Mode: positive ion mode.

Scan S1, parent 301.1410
m/z 301.1422 intensidad 100 precursor
m/z 241.0850 intensidad 10 C13H14NaO3+ (C3H8O lost)
m/z 269.0811 intensidad 6
m/z 145.1015 intensidad 6 C11H13+
m/z 81.0704 intensidad 5 C6H9+
m/z 95.0494 intensidad 5 C6H7O+
m/z 64.9779 intensidad 5
m/z 109.1012 intensidad 5 C8H13+
m/z 109.0650 intensidad 4 C7H9O+
m/z 119.0854 intensidad 4 C9H11+
Best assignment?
Best ion formula, uncertain: C16H22NaO4+. The spectrum may be mixed. Retention time: 5.9 min. Energy setting: 40.

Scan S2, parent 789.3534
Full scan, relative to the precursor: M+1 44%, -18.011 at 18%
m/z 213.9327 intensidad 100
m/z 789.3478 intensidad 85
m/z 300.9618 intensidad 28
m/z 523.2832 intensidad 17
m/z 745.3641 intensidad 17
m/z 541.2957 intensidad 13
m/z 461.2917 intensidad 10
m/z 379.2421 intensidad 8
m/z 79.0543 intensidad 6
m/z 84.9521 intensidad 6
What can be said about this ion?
Losses from the precursor: CO2 to 745.3641. Low-mass fragments fit 79.0543 C6H7+. Retention time: 5.9 min. Energy setting: 40.

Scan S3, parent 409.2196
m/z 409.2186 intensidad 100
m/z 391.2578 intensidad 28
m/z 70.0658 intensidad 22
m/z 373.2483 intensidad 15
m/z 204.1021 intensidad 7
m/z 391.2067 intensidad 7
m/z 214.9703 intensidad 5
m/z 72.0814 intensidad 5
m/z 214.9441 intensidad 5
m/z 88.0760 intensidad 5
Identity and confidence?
Low-mass fragments fit 88.0760 C4H10NO+, 72.0814 C4H10N+, 70.0658 C4H8N+. Commonly read as 70.0658 (proline immonium), though other structures fit. The spectrum may be mixed. Retention time: 5.9 min. Energy setting: 40.

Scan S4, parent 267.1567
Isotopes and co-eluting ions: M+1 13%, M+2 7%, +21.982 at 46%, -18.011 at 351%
m/z 267.1567 intensidad 100 precursor
m/z 249.1470 intensidad 6 C13H22NaO3+ (H2O lost)
m/z 235.1312 intensidad 4 C12H20NaO3+ (CH4O lost)
m/z 136.0623 intensidad 4
m/z 81.0705 intensidad 3 C6H9+
m/z 235.0297 intensidad 3
m/z 95.0858 intensidad 3 C7H11+
m/z 249.1108 intensidad 2
m/z 105.0699 intensidad 2 C8H9+
m/z 222.1133 intensidad 2
What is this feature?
Best ion formula, uncertain: C13H24NaO4+. Another ion of the same compound would help confirm this. Retention time: 6.0 min. Energy setting: 40.

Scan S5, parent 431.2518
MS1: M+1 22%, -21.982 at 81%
m/z 431.2526 intensidad 100 precursor
m/z 118.0866 intensidad 5 C5H12NO2+
m/z 70.0657 intensidad 4 C4H8N+
m/z 413.2440 intensidad 4 C22H34N2NaO4+ (H2O lost)
m/z 413.3077 intensidad 3
m/z 395.2899 intensidad 2
m/z 402.2242 intensidad 2 C21H33NNaO5+ (CH3N lost)
m/z 299.1630 intensidad 1 C17H24NaO3+
m/z 90.9769 intensidad 1
m/z 81.0704 intensidad 1 C6H9+
Which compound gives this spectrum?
Best ion formula, uncertain: C22H36N2NaO5+. Another ion of the same compound would help confirm this. Retention time: 5.9 min. Energy setting: 40.

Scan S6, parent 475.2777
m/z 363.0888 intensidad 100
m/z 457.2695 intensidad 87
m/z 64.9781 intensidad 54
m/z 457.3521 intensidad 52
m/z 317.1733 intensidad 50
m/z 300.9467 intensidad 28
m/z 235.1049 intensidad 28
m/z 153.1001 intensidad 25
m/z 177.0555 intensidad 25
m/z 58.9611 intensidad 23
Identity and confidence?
Losses from the precursor: H2O to 457.2695. The spectrum may be mixed. Retention time: 6.0 min. Energy setting: 40.

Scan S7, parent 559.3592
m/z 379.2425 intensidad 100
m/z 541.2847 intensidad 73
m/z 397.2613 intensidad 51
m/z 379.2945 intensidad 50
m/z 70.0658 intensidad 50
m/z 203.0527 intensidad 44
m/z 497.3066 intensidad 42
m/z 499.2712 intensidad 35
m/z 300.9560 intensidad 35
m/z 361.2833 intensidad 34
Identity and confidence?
Low-mass fragments fit 70.0658 C4H8N+. Commonly read as 70.0658 (proline immonium), though other structures fit. The spectrum may be mixed. Retention time: 5.9 min. Energy setting: 40.

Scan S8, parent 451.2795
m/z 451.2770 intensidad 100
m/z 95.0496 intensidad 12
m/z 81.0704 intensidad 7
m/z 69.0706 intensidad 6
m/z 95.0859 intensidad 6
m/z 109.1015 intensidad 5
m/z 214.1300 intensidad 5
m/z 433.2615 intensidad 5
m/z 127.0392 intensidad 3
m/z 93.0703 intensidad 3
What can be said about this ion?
Candidate ion formulas, none certain: C24H39N2O6+, score 0.29. Low-mass fragments fit 127.0392 C6H7O3+, 109.1015 C8H13+, 95.0859 C7H11+, 95.0496 C6H7O+, 93.0703 C7H9+, 81.0704 C6H9+, 69.0706 C5H9+. The spectrum may be mixed. Retention time: 5.9 min. Energy setting: 40.

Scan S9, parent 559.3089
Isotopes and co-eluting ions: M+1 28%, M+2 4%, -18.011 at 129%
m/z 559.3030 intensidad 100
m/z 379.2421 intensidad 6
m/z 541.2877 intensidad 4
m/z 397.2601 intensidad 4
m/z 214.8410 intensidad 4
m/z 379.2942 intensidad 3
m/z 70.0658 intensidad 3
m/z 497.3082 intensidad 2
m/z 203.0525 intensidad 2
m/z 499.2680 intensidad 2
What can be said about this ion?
Low-mass fragments fit 70.0658 C4H8N+. Commonly read as 70.0658 (proline immonium), though other structures fit. Retention time: 5.9 min. Energy setting: 40.

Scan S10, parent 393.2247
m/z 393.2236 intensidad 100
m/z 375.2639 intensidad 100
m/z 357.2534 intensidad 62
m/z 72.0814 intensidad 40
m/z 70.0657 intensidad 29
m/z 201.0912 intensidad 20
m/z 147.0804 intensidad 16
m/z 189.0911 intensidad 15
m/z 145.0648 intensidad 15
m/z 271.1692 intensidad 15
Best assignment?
Low-mass fragments fit 72.0814 C4H10N+, 70.0657 C4H8N+. Commonly read as 70.0657 (proline immonium), though other structures fit. The spectrum may be mixed. Retention time: 5.9 min. Energy setting: 40.

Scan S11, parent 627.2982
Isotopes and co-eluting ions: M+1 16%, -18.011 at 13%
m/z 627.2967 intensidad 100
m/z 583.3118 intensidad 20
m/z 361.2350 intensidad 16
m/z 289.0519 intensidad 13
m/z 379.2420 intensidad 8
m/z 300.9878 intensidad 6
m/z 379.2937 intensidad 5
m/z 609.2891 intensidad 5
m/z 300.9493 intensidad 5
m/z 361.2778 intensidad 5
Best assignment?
Composition C29H48NaO13+; not identified further. A better scan would help confirm this. Retention time: 5.9 min. Energy setting: 40.

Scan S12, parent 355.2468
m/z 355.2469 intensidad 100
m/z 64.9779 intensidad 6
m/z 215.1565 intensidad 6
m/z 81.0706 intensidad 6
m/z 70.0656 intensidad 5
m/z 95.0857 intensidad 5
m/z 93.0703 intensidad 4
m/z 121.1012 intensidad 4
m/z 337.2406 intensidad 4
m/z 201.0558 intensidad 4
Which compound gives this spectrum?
Low-mass fragments fit 121.1012 C9H13+, 95.0857 C7H11+, 93.0703 C7H9+, 81.0706 C6H9+, 70.0656 C4H8N+. Commonly read as 70.0656 (proline immonium), though other structures fit. The spectrum may be mixed. Retention time: 5.9 min. Energy setting: 40.

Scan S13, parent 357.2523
m/z 357.2545 intensidad 100 precursor
m/z 70.0657 intensidad 20 C4H8N+
m/z 72.0814 intensidad 14 C4H10N+
m/z 201.0909 intensidad 14 C13H13O2+
m/z 328.2262 intensidad 14
m/z 271.1688 intensidad 11 C18H23O2+ (C4H10N2 lost)
m/z 340.2267 intensidad 9 C22H30NO2+ (NH3 lost)
m/z 81.0702 intensidad 7 C6H9+
m/z 67.0548 intensidad 6 C5H7+
m/z 145.0647 intensidad 5 C10H9O+
What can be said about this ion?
Best ion formula, uncertain: C22H33N2O2+. The spectrum may be mixed. Retention time: 5.9 min. Energy setting: 40.

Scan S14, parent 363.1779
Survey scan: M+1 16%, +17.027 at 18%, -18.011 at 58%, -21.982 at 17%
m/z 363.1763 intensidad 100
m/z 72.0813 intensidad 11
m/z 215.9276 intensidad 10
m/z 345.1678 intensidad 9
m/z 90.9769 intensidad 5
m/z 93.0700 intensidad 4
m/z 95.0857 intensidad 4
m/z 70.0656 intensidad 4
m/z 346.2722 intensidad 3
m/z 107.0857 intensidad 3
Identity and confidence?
Losses from the precursor: H2O to 345.1678. Low-mass fragments fit 107.0857 C8H11+, 95.0857 C7H11+, 93.0700 C7H9+, 72.0813 C4H10N+, 70.0656 C4H8N+. Commonly read as 70.0656 (proline immonium), though other structures fit. Retention time: 6.0 min. Energy setting: 40.

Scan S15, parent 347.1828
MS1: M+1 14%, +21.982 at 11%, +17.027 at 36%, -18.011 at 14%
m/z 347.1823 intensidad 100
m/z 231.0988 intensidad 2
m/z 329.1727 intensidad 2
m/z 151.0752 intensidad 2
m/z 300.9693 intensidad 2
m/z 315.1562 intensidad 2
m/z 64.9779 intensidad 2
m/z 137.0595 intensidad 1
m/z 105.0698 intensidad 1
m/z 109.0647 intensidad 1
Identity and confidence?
Losses from the precursor: H2O to 329.1727. Low-mass fragments fit 105.0698 C8H9+. Retention time: 5.9 min. Energy setting: 40.

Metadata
Source: Triticum aestivum
Mass spectrometer: Thermo Q Exactive HF-X Orbitrap
Extract: 80% methanol
Method: positive polarity, C18
Strain: Zhoumai 22
Material: grain
Run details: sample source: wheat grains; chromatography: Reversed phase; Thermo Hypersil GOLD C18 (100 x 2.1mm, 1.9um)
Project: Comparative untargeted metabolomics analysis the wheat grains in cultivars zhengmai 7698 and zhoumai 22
